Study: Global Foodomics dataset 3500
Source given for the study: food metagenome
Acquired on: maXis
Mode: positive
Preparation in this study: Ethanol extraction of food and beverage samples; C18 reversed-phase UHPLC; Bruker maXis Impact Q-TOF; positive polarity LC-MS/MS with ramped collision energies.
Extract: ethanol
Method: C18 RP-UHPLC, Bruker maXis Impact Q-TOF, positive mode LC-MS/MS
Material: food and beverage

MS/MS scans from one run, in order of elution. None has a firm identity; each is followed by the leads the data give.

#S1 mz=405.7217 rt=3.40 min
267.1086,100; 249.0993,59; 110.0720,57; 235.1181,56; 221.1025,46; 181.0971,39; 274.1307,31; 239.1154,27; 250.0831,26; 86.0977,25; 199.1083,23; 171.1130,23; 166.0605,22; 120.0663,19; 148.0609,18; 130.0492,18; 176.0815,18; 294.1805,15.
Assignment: Low-mass fragments fit 120.0663 C4H10NO3+, 110.0720 C5H8N3+. Commonly read as 110.0720 (histidine immonium), though other structures fit.

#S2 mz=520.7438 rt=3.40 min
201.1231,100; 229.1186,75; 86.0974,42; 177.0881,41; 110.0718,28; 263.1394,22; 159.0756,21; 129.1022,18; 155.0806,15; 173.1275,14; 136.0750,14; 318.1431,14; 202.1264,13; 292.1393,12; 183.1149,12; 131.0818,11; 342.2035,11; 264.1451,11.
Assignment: Low-mass fragments fit 131.0818 C5H11N2O2+, 110.0718 C5H8N3+. Commonly read as 110.0718 (histidine immonium), though other structures fit.

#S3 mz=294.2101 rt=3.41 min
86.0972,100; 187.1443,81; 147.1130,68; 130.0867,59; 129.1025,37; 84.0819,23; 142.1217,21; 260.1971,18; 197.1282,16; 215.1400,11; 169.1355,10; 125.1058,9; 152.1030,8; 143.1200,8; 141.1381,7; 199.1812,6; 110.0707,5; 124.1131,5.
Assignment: Low-mass fragments fit 86.0972 C5H12N+. Commonly read as 86.0972 (leucine or isoleucine immonium), though other structures fit.

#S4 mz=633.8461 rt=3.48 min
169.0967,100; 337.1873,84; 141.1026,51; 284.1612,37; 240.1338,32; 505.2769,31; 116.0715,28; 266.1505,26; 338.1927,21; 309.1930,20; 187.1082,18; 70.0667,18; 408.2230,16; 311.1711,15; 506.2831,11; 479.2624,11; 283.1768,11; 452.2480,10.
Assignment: Low-mass fragments fit 141.1026 C7H13N2O+, 116.0715 C5H10NO2+.

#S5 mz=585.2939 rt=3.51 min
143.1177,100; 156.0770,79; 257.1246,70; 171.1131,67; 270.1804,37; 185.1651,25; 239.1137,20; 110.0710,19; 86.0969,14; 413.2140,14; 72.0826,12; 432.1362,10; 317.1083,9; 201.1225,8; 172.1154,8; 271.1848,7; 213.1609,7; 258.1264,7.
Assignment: Low-mass fragments fit 156.0770 C6H10N3O2+, 110.0710 C5H8N3+, 86.0969 C5H12N+. Commonly read as 110.0710 (histidine immonium), though other structures fit.

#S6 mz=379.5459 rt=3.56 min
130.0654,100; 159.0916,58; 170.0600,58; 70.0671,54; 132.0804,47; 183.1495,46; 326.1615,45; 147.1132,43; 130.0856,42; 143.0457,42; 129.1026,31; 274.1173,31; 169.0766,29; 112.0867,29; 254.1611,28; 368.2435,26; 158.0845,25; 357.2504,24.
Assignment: Low-mass fragments fit 147.1132 C6H15N2O2+, 143.0457 C5H7N2O3+, 130.0654 C9H8N+, 129.1026 C6H13N2O+, 112.0867 C5H10N3+. Commonly read as 130.0654 (indole methylene), though other structures fit.

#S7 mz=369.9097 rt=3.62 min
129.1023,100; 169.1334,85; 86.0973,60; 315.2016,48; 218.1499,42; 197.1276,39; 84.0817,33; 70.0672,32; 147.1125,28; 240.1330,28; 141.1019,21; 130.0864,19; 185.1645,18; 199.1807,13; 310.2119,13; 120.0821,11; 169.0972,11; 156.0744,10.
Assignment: Low-mass fragments fit 130.0864 C6H12NO2+, 86.0973 C5H12N+, 84.0817 C5H10N+. Commonly read as 86.0973 (leucine or isoleucine immonium), 84.0817 (lysine or pipecolate immonium), though other structures fit.

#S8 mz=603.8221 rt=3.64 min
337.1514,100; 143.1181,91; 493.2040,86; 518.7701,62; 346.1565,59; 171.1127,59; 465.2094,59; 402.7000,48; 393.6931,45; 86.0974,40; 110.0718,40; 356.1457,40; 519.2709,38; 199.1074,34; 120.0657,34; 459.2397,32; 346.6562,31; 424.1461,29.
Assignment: Low-mass fragments fit 120.0657 C4H10NO3+, 110.0718 C5H8N3+, 86.0974 C5H12N+. Commonly read as 110.0718 (histidine immonium), 86.0974 (leucine or isoleucine immonium), though other structures fit.

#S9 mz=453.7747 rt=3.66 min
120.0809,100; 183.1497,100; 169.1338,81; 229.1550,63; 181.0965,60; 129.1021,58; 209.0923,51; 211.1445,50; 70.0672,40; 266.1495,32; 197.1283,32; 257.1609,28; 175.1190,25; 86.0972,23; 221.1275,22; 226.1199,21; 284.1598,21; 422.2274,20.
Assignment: Low-mass fragments fit 120.0809 C8H10N+, 86.0972 C5H12N+. Commonly read as 120.0809 (phenylalanine immonium), 86.0972 (leucine or isoleucine immonium), though other structures fit.

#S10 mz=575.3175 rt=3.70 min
484.3255,100 = C24H44N4O6+•; 389.2528,93; 226.0831,62 = C9H12N3O4+; 389.7532,48; 244.0918,47 = C7H15N3NaO5+; 175.1188,35 = C6H15N4O2+; 169.1328,35; 211.1434,30; 199.0708,26 = C7H8N6Na+; 216.0983,25 = C8H14N3O4+; 467.2954,25 = C20H40N6NaO5+; 209.0541,23 = C7H10N2NaO4+; 485.3280,23; 102.0557,22 = C4H8NO2+; 257.1590,20 = C9H22N4NaO3+; 338.0990,19 = C14H16N3O7+; 181.0609,19 = C8H9N2O3+; 310.1020,18 = C11H17N3NaO6+.
Assignment: Tentative composition C26H44N6NaO7+. Another ion of the same compound would help confirm this.

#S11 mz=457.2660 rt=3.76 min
201.1237,100 = C9H17N2O3+; 86.0974,31 = C5H12N+; 229.1177,20; 116.0691,19; 129.1008,14; 202.1261,14; 229.1538,12; 183.1118,9; 186.1267,8; 141.1014,8; 110.0727,7; 175.1170,6; 342.1911,5; 230.1196,5.
Assignment: Ion C21H37N4O7+, likely [M+H]+ of C21H36N4O7; structure open. A better scan would help confirm this.
Chance of each structure for C21H36N4O7 [M+H]+: 6% CCC(C)C(NC(=O)C(N)CCC(=O)O)C(=O)NC(C(=O)N1CCCC1C(=O)O)C(C)C (in silico); 5% CC(C)CC(NC(=O)C(N)CCC(=O)O)C(=O)NC(C(=O)N1CCCC1C(=O)O)C(C)C (in silico); 89% something else

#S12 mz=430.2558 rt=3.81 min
156.0766,100 = C6H10N3O2+; 253.1291,96 = C10H21O7+; 157.0968,67 = C7H13N2O2+; 235.1189,47 = C10H19O6+; 169.1337,42 = C9H17N2O+; 185.0919,33 = C8H13N2O3+; 197.1285,32 = C10H17N2O2+; 110.0718,22 = C5H8N3+; 183.1493,20 = C10H19N2O+; 211.1440,13 = C11H19N2O2+; 70.0673,12; 254.1326,12; 310.2121,8; 86.0974,7 = C5H12N+; 366.2118,6; 236.1211,6; 158.0998,5; 207.1235,5 = C9H19O5+.
Assignment: Tentative composition C20H36N3O7+. A better scan would help confirm this.
Chance of each structure for C20H35N3O7 [M+H]+: 10% CCCCCCCC(=O)NC(COC1OC(CO)C(O)C(O)C1O)Cc1cnc[nH]1 (in silico); 90% something else

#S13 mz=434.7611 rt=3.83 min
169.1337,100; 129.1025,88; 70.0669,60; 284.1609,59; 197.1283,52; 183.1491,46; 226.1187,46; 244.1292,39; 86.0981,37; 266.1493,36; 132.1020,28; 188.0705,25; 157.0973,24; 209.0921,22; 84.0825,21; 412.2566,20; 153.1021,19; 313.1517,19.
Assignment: Low-mass fragments fit 129.1025 C6H13N2O+.

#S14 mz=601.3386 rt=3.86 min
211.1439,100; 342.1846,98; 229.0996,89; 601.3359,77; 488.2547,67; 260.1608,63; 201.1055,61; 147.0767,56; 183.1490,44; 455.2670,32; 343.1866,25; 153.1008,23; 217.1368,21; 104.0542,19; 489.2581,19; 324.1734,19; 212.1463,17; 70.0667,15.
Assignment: Low-mass fragments fit 147.0767 C5H11N2O3+.

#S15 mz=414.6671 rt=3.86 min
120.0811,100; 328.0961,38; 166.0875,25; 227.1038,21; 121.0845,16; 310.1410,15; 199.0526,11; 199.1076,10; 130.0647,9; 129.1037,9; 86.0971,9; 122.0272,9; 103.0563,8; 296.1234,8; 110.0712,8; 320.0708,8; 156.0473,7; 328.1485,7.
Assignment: Low-mass fragments fit 166.0875 C9H12NO2+, 120.0811 C8H10N+, 110.0712 C5H8N3+, 86.0971 C5H12N+. Commonly read as 120.0811 (phenylalanine immonium), though other structures fit.

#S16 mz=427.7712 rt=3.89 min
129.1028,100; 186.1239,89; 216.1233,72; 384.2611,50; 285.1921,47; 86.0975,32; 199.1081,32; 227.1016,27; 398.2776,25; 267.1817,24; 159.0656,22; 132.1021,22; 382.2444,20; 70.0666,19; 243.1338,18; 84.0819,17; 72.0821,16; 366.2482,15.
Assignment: Low-mass fragments fit 129.1028 C6H13N2O+.

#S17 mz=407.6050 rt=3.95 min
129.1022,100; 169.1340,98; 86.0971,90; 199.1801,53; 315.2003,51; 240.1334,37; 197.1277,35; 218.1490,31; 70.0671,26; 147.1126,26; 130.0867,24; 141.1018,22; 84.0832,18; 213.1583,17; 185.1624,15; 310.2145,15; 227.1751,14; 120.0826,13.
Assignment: Low-mass fragments fit 169.1340 C9H17N2O+, 130.0867 C6H12NO2+, 86.0971 C5H12N+. Commonly read as 86.0971 (leucine or isoleucine immonium), though other structures fit.

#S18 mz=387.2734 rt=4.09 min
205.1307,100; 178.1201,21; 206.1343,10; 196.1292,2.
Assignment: Tentative composition C20H36N4NaO2+. A better scan would help confirm this.

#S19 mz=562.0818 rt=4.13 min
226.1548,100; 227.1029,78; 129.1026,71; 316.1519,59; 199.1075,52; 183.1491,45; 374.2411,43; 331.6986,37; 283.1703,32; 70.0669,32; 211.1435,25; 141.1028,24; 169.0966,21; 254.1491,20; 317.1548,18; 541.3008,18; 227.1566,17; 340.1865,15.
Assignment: Low-mass fragments fit 141.1028 C7H13N2O+, 129.1026 C6H13N2O+.

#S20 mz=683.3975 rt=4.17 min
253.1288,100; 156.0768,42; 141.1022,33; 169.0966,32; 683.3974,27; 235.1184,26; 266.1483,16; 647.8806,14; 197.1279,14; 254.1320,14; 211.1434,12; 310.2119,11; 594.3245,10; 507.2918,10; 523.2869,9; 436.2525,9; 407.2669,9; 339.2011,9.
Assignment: Low-mass fragments fit 156.0768 C6H10N3O2+.

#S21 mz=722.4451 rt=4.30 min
310.2127,100 = C16H28N3O3+; 197.1286,92 = C10H17N2O2+; 607.3820,73 = C30H51N6O7+; 722.4467,68 = C35H60N7O9+ (precursor); 494.2966,67; 425.2779,62; 395.2288,43; 298.1757,40; 169.1337,36 = C9H17N2O+; 185.0918,32 = C6H11N5O2+•; 229.1544,31; 579.3898,30; 608.3854,29; 280.1657,28; 466.3042,22; 157.0947,22; 211.1447,20 = C11H19N2O2+; 495.2978,18.
Assignment: Ion C35H60N7O9+, likely [M+H]+ of C35H59N7O9; structure open. Class: Polypeptides.

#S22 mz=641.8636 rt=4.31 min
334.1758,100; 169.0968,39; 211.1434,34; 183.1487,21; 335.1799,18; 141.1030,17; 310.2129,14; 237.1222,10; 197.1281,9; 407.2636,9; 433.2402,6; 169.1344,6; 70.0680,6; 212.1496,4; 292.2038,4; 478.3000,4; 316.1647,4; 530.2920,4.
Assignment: Low-mass fragments fit 169.1344 C9H17N2O+, 141.1030 C7H13N2O+.

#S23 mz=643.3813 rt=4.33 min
333.0627,100 = C17H9N4O4+; 334.1756,67; 211.1444,27 = C11H19N2O2+; 169.0965,25 = C6H11N5O+•; 643.3806,19 = C33H51N6O7+ (precursor); 141.1026,17 = C7H13N2O+; 334.0656,17; 335.1787,16; 183.1489,14; 237.1241,10 = C12H17N2O3+; 310.2130,9 = C16H28N3O3+; 197.1280,5; 433.2465,4 = C22H33N4O5+; 70.0675,4; 335.0677,4; 212.1453,4; 292.2040,3; 478.3051,3.
Assignment: Ion C33H51N6O7+, likely [M+H]+ of C33H50N6O7; structure open. Class: Polypeptides.

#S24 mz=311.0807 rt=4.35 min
156.0766,100 = C6H10N3O2+ from *Nc1cc(OC)nc(OC)n1; 108.0449,42 = C6H6NO+; 156.0113,35 = C6H6NO2S+ from *S(=O)(=O)c1ccc(N)cc1; 311.0804,15 = C12H15N4O4S+ (precursor); 154.0606,13; 92.0502,11 = C6H6N+ from *c1ccc(N)cc1; 245.1033,10 = C12H13N4O2+ (H2O2S lost); 173.0584,7; 218.0233,7 = C6H8N3O4S+ from *S(=O)(=O)Nc1cc(OC)nc(OC)n1; 155.0685,7; 157.0800,6; 141.0533,4; 230.0807,4; 157.0486,3; 127.0500,3; 109.0473,3; 110.0612,2; 157.0136,2.
Assignment: Likely Sulfadimethoxine, COc1cc(NS(=O)(=O)c2ccc(N)cc2)nc(OC)n1 (C12H14N4O4S, [M+H]+). Class: Benzene and substituted derivatives.
Chance of each structure for C12H14N4O4S [M+H]+: 79% Sulfadimethoxine, COc1cc(NS(=O)(=O)c2ccc(N)cc2)nc(OC)n1; 9% sulphamoprine, COc1cc(OC)nc(NS(=O)(=O)c2ccc(N)cc2)n1; 5% Sulfadoxine, COc1ncnc(NS(=O)(=O)c2ccc(N)cc2)c1OC; 7% something else

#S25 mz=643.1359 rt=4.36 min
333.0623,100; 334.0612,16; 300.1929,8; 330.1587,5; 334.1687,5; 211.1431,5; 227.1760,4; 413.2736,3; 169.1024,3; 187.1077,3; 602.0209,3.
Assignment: Tentative composition C24H28N8NaO8S2+.
